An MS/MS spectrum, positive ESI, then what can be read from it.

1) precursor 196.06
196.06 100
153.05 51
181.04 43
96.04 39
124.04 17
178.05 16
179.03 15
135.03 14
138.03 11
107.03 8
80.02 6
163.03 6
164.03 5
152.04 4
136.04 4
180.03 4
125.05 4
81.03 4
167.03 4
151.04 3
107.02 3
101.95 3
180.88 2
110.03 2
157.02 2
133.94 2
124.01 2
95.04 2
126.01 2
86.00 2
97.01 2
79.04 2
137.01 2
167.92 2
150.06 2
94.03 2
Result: Tentative composition C9H10NO4+. Estimated probability 0.59. Retention 1.7 min.

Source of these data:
Mass spectrometer: Maxis II HD Bruker q-TOF
Study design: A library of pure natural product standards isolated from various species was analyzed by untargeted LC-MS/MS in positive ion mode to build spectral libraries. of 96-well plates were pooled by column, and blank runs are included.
Sample: run type: standard
Study: NIH NPAC ACONN Natural Products 2179 Standards analyzed by untargeted LC-MS/MS in positive ion mode part 2
Repository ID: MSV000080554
